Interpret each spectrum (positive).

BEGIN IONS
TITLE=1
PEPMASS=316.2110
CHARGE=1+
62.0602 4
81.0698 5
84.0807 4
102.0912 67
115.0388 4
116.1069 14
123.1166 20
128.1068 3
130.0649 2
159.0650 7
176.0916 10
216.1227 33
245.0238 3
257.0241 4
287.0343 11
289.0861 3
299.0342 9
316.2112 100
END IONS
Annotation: [M+H]+ of C16H29NO5; a weak lead is COC(=O)CCC(=O)OCCN1C(C)(C)CC(O)CC1(C)C or something close to it. Eluted at 93 s.
Candidates for C16H29NO5 [M+H]+, with the chance of each: COC(=O)CCC(=O)OCCN1C(C)(C)CC(O)CC1(C)C 0.16; C=C(CC(=O)OC)OOCCN1C(C)(C)CC(O)CC1(C)C 0.06; COC(=O)CCC(=O)OCCN1C(C)(C)CCC(O)C1(C)C 0.05; COC(=O)CCC(=O)OC1CC(C)(C)N(CCO)C(C)(C)C1 (in silico) 0.03; none of these 0.70

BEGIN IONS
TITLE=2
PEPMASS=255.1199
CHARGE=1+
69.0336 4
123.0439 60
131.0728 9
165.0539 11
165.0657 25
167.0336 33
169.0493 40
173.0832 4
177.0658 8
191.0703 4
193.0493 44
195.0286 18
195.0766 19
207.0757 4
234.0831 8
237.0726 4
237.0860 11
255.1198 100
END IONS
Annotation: The ion is C11H20NaO5+. Another ion of the same compound would help confirm this. Eluted at 94 s.

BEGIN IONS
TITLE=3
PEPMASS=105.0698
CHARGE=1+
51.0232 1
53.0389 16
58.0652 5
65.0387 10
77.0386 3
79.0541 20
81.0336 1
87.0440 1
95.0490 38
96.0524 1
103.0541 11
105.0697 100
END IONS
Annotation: The ion is C8H9+. Eluted at 95 s.

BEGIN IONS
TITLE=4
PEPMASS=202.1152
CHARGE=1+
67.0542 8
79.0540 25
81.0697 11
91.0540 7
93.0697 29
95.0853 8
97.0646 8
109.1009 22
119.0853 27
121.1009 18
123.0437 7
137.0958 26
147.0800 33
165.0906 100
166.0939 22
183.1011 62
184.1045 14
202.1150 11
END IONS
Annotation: C10H17O4+; most likely C10H16O4 as [M+H]+. No structure assigned. What was isolated is the M+1 isotope of that ion. Eluted at 97 s.

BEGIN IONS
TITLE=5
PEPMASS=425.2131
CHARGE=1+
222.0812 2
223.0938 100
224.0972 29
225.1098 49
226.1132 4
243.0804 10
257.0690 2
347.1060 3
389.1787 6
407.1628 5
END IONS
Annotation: Tentative composition C20H34NaO8+. Eluted at 98 s.

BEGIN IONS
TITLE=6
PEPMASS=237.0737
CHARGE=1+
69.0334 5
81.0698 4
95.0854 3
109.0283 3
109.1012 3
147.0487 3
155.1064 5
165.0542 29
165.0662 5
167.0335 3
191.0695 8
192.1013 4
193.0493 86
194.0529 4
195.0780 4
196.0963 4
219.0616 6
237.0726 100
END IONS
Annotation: Tentative composition C10H14NaO5+. Eluted at 99 s.

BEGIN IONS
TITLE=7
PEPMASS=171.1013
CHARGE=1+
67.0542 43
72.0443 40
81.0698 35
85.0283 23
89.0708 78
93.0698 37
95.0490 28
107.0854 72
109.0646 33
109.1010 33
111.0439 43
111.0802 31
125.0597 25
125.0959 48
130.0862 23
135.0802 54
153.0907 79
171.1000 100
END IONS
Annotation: Precursor loses H2O to 153.0907, 2 H2O to 135.0802, CH2O2 to 125.0959, CH2O2 + H2O to 107.0854. Fragments with one fitting formula: 153.0907 C9H13O2+, 125.0959 C8H13O+, 111.0439 C6H7O2+, 109.0646 C7H9O+, 107.0854 C8H11+, 93.0698 C7H9+, 81.0698 C6H9+, 67.0542 C5H7+. No confident formula. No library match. Eluted at 101 s.

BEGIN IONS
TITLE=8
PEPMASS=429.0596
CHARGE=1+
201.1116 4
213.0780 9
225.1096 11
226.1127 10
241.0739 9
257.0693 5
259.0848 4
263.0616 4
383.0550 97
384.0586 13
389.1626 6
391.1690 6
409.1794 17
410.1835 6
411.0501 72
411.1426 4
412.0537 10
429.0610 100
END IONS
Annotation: Precursor loses H2O to 411.0501, CH2O2 to 383.0550. No confident formula. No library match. Eluted at 103 s.

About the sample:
Source: Alternaria
Mass spectrometer: Q Exactive
Method: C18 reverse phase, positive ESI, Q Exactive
Material: fungal culture extract
Extract: ethyl acetate
Time: 3 weeks
Project: Chemical and Genetic Fungal Diversity
